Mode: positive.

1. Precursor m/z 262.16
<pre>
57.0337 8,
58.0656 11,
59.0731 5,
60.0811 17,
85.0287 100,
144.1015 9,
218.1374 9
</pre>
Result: By mass alone: 85.0287 C4H5O2+, 60.0811 C3H10N+, 58.0656 C3H8N+, 57.0337 C3H5O+. Commonly read as 85.0287 (the acylcarnitine marker), though other structures fit. Formula: undetermined. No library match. Retention 10.5 min.

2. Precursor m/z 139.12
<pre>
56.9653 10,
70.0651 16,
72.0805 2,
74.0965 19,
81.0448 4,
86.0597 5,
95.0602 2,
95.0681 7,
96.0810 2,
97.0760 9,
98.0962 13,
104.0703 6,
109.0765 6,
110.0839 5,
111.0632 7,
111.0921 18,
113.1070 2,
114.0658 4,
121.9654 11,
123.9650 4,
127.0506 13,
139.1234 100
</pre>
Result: The ion at 70.0651 would be the monomer if this is a proton-bound dimer. By mass alone: 74.0965 C4H12N+, 72.0805 C4H10N+. Formula: undetermined. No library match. Retention 10.5 min.

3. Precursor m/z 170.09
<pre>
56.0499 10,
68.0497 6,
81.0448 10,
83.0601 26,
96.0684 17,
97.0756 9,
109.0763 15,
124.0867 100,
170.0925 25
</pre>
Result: By mass alone: 97.0756 C5H9N2+, 56.0499 C3H6N+. Formula: undetermined. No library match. Retention 10.5 min.

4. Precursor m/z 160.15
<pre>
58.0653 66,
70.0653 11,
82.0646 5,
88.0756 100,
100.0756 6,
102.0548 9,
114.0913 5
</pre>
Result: Formula: undetermined. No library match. Retention 10.5 min.

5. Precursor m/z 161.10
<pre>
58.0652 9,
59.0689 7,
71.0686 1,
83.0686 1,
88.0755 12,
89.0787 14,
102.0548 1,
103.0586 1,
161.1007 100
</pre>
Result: The ion is C7H14NO3+. The selected precursor is its M+1 isotope peak. Estimated probability 0.98. Retention 10.6 min.

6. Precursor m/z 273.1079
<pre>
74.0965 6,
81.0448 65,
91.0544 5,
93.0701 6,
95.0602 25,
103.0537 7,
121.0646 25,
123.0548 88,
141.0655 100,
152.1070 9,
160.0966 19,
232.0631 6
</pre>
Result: By mass alone: 160.0966 C7H14NO3+, 141.0655 C6H9N2O2+, 121.0646 C8H9O+, 95.0602 C5H7N2+, 81.0448 C4H5N2+, 74.0965 C4H12N+. Formula: undetermined. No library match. Retention 10.5 min.

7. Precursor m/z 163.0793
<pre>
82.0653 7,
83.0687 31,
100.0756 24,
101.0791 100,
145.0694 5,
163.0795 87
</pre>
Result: The ion is C6H12NO4+. The selected precursor is its M+1 isotope peak. Retention 10.5 min.

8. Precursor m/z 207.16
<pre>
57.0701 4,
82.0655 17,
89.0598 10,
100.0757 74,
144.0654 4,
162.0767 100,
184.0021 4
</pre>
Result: By mass alone: 89.0598 C4H9O2+, 82.0655 C5H8N+. Formula: undetermined. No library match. Retention 10.6 min.

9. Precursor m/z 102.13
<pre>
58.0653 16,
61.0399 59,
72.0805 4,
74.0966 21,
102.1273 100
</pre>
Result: Formula: undetermined. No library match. Retention 10.5 min.

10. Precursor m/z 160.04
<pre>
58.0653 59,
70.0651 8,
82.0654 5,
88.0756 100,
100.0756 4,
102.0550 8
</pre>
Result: Formula: undetermined. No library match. Retention 10.5 min.

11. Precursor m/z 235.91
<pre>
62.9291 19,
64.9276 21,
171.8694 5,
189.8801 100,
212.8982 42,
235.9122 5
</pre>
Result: Reads as inorganic or metal-containing ion. Estimated probability 0.80. Retention 10.6 min.

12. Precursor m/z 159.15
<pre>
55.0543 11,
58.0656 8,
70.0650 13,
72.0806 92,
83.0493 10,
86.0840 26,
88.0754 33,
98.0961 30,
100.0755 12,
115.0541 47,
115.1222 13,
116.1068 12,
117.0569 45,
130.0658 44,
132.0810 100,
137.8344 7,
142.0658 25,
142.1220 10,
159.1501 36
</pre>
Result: By mass alone: 116.1068 C6H14NO+, 100.0755 C5H10NO+, 98.0961 C6H12N+, 88.0754 C4H10NO+, 72.0806 C4H10N+, 70.0650 C4H8N+, 58.0656 C3H8N+, 55.0543 C4H7+. Formula: undetermined. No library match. Retention 10.5 min.

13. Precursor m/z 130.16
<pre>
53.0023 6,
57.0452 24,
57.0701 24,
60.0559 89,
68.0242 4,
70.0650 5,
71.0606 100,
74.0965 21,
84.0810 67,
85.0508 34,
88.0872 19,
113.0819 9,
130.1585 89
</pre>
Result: By mass alone: 74.0965 C4H12N+, 57.0701 C4H9+. Formula: undetermined. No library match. Retention 10.6 min.

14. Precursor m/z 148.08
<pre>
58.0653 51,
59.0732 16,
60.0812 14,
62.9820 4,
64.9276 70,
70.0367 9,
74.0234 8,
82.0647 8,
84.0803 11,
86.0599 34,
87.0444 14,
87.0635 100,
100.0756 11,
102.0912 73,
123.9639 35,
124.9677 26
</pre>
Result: Tentative composition C5H11N2O3+. The selected precursor is its M+1 isotope peak. Retention 10.5 min.

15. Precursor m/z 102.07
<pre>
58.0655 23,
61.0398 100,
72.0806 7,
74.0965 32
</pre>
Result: Formula: undetermined. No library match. Retention 10.5 min.

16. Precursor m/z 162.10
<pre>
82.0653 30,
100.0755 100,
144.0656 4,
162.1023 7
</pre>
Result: By mass alone: 100.0755 C5H10NO+, 82.0653 C5H8N+. Formula: undetermined. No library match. Retention 10.5 min.

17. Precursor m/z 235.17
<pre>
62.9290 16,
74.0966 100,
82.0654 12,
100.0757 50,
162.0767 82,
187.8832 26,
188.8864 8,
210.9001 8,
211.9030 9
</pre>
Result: By mass alone: 74.0966 C4H12N+. Formula: undetermined. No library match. Retention 10.5 min.

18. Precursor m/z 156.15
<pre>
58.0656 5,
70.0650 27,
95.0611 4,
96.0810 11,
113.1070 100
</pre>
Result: By mass alone: 113.1070 C6H13N2+, 96.0810 C6H10N+, 70.0650 C4H8N+, 58.0656 C3H8N+. Commonly read as 70.0650 (proline immonium), though other structures fit. Formula: undetermined. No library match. Retention 10.6 min.

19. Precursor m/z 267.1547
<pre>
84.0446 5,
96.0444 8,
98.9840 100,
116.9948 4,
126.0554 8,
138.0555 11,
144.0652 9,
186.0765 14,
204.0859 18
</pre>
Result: Formula: undetermined. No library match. Retention 10.6 min.

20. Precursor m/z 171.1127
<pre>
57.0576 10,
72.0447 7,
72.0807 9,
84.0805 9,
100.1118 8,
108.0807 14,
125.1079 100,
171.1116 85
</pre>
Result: By mass alone: 108.0807 C7H10N+, 100.1118 C6H14N+, 84.0805 C5H10N+, 72.0807 C4H10N+, 72.0447 C3H6NO+. Formula: undetermined. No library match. Retention 10.5 min.

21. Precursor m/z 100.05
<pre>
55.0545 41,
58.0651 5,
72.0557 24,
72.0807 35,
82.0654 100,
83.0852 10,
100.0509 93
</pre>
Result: By mass alone: 72.0557 C2H6N3+. Formula: undetermined. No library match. Retention 10.6 min.

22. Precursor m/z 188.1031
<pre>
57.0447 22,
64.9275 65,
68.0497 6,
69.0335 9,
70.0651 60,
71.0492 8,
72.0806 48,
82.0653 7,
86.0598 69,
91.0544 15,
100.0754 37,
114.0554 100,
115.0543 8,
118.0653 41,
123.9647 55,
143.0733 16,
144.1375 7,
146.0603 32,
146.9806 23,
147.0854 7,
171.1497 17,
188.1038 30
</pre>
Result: By mass alone: 114.0554 C5H8NO2+, 100.0754 C5H10NO+, 91.0544 C7H7+, 86.0598 C4H8NO+, 82.0653 C5H8N+, 72.0806 C4H10N+, 71.0492 C4H7O+, 70.0651 C4H8N+, 69.0335 C4H5O+, 68.0497 C4H6N+, 57.0447 C2H5N2+. Commonly read as 70.0651 (proline immonium), though other structures fit. Formula: undetermined. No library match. Retention 10.6 min.

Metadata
Organism: Homo sapiens
Mass spectrometer: Q Exactive
Method: pHILIC, Q Exactive, positive mode MS/MS
Smoking: NonSmoker
Extract: chloroform/methanol/water (1:3:1)
Material: urine
Clinical group: resistant hypertension patients
Title: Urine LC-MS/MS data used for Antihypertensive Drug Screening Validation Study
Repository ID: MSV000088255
